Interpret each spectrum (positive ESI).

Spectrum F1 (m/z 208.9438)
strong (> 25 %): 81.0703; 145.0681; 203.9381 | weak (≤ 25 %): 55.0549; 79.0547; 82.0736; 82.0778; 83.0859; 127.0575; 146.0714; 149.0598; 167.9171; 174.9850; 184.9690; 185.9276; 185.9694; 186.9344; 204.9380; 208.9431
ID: Likely inorganic or metal-containing ion. This scan alone may not settle the call. (p = 0.78). Eluted at 1.0 min.

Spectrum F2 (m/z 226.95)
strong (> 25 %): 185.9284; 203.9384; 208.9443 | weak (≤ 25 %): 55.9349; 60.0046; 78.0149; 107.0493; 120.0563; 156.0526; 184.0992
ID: Likely inorganic or metal-containing ion. (p = 0.80). Eluted at 1.0 min.

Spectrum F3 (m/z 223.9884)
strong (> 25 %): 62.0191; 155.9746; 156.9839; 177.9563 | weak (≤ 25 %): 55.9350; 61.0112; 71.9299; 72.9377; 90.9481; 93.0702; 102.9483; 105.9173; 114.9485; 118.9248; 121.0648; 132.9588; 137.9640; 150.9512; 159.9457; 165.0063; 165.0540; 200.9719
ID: Likely inorganic or metal-containing ion. (p = 0.80). Eluted at 0.9 min.

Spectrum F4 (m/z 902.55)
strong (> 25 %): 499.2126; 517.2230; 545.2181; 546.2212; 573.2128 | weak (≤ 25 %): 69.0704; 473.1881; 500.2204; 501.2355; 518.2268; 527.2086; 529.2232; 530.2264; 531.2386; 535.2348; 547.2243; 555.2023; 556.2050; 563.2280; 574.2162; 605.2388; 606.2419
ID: Likely formula C55H72N4O7 ([M+H]+, ion C55H73N4O7+). What was isolated is the M+1 isotope of that ion. (p = 0.83). Eluted at 0.8 min.

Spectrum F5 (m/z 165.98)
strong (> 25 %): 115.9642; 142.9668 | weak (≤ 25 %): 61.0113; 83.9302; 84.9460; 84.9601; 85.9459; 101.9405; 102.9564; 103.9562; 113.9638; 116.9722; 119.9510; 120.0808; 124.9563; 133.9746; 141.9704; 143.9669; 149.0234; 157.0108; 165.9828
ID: Likely inorganic or metal-containing ion. (p = 0.80). Eluted at 0.9 min.

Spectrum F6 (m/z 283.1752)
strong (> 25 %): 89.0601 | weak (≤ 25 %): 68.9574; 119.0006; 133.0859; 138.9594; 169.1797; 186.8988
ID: By mass alone: 133.0859 C6H13O3+, 89.0601 C4H9O2+. Eluted at 1.2 min.

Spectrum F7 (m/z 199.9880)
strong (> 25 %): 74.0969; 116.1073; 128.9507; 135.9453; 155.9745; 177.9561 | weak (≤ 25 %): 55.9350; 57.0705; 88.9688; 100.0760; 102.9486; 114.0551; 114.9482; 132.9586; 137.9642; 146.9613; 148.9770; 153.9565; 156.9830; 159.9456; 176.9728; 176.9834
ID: Likely inorganic or metal-containing ion. (p = 0.80). Eluted at 0.9 min.

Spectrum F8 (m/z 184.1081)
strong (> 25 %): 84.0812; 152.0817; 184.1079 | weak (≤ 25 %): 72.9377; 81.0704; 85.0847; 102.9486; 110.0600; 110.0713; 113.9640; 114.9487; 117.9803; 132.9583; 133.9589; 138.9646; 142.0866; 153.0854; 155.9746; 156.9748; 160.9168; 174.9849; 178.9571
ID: By mass alone: 152.0817 C7H10N3O+, 84.0812 C5H10N+. Eluted at 1.1 min.

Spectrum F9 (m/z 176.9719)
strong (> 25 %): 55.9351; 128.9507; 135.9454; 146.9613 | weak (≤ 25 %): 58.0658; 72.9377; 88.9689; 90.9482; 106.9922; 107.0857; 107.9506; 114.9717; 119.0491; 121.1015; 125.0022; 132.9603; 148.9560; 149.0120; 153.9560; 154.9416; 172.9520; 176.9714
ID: Likely inorganic or metal-containing ion. (p = 0.80). Eluted at 0.9 min.

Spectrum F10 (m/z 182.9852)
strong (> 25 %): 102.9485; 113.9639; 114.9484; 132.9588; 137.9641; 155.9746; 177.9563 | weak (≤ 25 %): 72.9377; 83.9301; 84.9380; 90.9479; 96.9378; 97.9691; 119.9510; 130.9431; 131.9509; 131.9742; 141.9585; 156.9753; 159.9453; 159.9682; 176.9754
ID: Likely inorganic or metal-containing ion. (p = 0.80). Eluted at 0.9 min.

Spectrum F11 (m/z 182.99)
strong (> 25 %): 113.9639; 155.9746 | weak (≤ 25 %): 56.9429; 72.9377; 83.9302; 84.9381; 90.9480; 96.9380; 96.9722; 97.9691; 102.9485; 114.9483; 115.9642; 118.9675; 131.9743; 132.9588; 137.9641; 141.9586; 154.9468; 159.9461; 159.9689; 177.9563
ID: Likely inorganic or metal-containing ion. (p = 0.80). Eluted at 0.8 min.

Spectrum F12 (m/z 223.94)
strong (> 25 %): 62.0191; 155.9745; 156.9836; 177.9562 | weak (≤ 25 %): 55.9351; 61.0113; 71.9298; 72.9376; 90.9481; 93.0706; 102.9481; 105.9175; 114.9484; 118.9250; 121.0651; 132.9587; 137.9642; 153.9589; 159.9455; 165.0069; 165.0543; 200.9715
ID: Likely inorganic or metal-containing ion. (p = 0.80). Eluted at 0.9 min.

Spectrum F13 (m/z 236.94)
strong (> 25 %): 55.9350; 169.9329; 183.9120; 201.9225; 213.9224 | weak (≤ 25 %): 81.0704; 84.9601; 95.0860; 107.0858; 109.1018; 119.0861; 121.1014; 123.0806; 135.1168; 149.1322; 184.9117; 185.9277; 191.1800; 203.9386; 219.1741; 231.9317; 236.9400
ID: Likely inorganic or metal-containing ion. (p = 0.80). Eluted at 1.2 min.

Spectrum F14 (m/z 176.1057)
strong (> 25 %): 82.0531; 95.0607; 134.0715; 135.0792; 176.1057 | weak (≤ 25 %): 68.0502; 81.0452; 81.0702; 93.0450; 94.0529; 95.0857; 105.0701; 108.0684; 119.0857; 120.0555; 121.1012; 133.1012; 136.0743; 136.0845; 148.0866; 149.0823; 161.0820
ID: By mass alone: 134.0715 C7H8N3+, 133.1012 C10H13+, 121.1012 C9H13+, 119.0857 C9H11+. Eluted at 0.8 min.

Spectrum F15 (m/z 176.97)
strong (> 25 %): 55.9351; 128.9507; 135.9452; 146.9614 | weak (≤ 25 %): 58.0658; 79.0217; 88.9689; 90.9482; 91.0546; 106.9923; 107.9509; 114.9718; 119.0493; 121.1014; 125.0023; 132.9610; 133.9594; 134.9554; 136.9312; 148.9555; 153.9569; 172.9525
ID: Likely inorganic or metal-containing ion. (p = 0.80). Eluted at 0.9 min.

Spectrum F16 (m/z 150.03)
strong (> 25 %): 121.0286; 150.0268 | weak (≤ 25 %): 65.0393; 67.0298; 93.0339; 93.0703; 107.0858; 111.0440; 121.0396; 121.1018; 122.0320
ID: By mass alone: 93.0339 C6H5O+. Eluted at 0.3 min.

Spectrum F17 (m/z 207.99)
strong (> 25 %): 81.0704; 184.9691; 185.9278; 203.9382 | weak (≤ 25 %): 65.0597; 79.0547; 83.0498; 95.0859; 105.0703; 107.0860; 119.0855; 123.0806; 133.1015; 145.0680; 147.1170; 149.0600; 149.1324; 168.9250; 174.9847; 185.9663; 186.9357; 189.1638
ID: Likely inorganic or metal-containing ion. (p = 0.80). Eluted at 1.0 min.

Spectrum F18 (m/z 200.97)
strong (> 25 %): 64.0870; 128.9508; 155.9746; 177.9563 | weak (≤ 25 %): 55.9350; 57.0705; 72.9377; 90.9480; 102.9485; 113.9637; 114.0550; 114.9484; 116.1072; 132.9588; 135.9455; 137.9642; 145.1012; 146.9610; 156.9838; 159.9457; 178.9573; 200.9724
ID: Likely inorganic or metal-containing ion. (p = 0.80). Eluted at 0.9 min.

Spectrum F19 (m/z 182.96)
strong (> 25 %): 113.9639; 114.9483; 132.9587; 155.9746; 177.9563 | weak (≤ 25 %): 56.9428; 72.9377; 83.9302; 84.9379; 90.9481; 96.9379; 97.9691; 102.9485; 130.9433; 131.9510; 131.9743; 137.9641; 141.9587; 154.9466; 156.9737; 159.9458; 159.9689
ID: Likely inorganic or metal-containing ion. (p = 0.80). Eluted at 0.9 min.

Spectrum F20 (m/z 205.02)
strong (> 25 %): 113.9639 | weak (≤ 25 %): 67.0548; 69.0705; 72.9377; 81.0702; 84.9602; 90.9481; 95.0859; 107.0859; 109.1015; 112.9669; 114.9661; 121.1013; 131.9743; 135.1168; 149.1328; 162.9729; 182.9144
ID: Likely inorganic or metal-containing ion. (p = 0.80). Eluted at 0.8 min.

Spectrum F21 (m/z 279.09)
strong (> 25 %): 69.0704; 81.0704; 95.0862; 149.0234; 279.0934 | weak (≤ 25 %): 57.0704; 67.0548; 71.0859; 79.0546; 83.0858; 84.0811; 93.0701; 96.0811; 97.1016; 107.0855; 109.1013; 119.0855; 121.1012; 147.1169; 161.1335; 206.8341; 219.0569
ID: By mass alone: 109.1013 C8H13+, 107.0855 C8H11+, 95.0862 C7H11+, 83.0858 C6H11+, 81.0704 C6H9+, 69.0704 C5H9+, 67.0548 C5H7+, 57.0704 C4H9+. Eluted at 0.8 min.

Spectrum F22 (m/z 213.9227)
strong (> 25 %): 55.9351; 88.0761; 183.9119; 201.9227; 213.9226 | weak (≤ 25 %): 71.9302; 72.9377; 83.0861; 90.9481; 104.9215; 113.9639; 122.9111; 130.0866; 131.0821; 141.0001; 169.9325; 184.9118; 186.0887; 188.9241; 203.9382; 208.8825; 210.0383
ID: Likely inorganic or metal-containing ion. (p = 0.80). Eluted at 0.9 min.

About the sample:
Organism: Euphorbiaceae
Mass spectrometer: Q-Exactive Plus
Preparation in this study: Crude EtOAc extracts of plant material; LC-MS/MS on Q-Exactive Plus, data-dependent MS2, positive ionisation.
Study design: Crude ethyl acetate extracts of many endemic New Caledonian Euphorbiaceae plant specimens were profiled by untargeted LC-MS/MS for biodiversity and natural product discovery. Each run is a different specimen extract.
Extract: ethyl acetate
Method: Q-Exactive Plus, ddMS2, positive mode
Material: plant crude extract
Setting: New Caledonia
Data set: New Caledonian Euphorbiaceae part2
